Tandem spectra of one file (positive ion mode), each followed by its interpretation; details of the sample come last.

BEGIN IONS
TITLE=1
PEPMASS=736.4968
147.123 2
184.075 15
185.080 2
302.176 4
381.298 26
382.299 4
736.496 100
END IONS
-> Tentative composition C41H71NO8P+. This scan alone may not settle the call. Retention 8.6 min.

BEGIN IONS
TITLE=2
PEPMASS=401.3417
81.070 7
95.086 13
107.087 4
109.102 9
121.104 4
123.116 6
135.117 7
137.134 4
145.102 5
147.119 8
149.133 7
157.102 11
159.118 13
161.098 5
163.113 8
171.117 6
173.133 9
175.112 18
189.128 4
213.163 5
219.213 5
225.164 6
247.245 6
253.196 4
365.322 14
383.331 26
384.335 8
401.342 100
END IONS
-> Composition C27H45O2+; not identified further. Likely class: Steroids and steroid derivatives. (p = 1.00). Retention 8.9 min.
Candidates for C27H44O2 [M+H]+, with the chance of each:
- 7-Oxocholesterol, CC(C)CCCC(C)C1CCC2C3C(=O)C=C4CC(O)CCC4(C)C3CCC12C, p=9%
- alfacalcidol, C=C1C(=CC=C2CCCC3(C)C2CCC3C(C)CCCC(C)C)CC(O)CC1O, p=6%
- something else, p=85%
Annotated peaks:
- 81.070 C6H9+
- 95.086 C7H11+
- 107.087 C8H11+
- 109.102 C8H13+
- 137.134 C10H17+
- 145.102 C11H13+
- 147.119 C11H15+
- 149.133 C11H17+
- 157.102 C12H13+
- 159.118 C12H15+
- 161.098 C11H13O+
- 163.113 C11H15O+
- 171.117 C13H15+
- 173.133 C13H17+
- 175.112 C12H15O+
- 189.128 C13H17O+
- 219.213 C16H27+
- 247.245 C18H31+
- 365.322 C27H41+
- 401.342 precursor

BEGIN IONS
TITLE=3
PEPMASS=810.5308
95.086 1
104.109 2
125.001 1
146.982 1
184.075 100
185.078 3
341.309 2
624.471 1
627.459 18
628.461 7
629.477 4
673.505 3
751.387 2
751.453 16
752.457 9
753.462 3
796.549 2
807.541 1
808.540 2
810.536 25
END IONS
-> C44H77NO10P+; most likely C44H76NO10P as [M+H]+. No structure assigned. Likely class: Glycerophospholipids. This scan alone may not settle the call. (p = 0.73). Retention 8.8 min.
Annotated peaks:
- 184.075 C5H15NO4P+
- 627.459 C39H64O4P+
- 752.457 C40H67NO10P+
- 810.536 precursor

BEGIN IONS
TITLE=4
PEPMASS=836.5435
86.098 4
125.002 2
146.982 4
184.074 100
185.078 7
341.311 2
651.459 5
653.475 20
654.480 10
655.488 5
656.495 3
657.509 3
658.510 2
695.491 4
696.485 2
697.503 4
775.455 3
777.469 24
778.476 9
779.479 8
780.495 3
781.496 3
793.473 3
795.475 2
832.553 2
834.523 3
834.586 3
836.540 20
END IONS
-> Tentative composition C46H79NO10P+. The call may need more than this one scan. (p = 0.51). Retention 8.8 min.
Annotated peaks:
- 184.074 C5H15NO4P+
- 653.475 C41H66O4P+
- 655.488 C41H68O4P+
- 836.540 precursor

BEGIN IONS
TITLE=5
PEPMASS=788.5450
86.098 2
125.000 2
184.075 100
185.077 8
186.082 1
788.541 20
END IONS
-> Probably PS 36:2, C42H78NO10P, as [M+H]+. (p = 0.85). Retention 8.8 min.
Annotated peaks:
- 184.075 C5H15NO4P+
- 788.541 precursor

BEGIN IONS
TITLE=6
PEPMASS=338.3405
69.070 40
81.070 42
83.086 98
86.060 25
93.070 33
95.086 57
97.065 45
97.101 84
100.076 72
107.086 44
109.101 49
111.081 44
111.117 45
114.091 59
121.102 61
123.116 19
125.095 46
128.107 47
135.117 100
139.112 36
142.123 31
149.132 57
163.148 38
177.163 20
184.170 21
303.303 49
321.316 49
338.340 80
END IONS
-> Losses from the precursor: NH3 to 321.316. Formula: undetermined. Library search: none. Retention 9.2 min.

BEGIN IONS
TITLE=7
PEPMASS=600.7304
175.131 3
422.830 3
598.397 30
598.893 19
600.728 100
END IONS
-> Likely inorganic or metal-containing ion. This scan alone may not settle the call. (p = 0.76). Retention 9.1 min.

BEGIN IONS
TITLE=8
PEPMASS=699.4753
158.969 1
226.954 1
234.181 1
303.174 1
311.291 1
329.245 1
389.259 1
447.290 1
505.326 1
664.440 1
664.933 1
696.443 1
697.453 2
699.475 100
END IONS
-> Tentative composition C37H68N2O8P+. This scan alone may not settle the call. Retention 9.0 min.

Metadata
Sample origin: Mus musculus
Instrument: impact
Preparation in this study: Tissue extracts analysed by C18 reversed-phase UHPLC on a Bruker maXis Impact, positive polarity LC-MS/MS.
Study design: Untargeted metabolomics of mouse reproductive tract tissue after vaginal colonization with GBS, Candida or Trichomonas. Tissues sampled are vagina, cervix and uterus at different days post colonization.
Run details: treatment: Trichomonas colonization; method: C18 RP-UHPLC positive maXis Impact; material: vagina
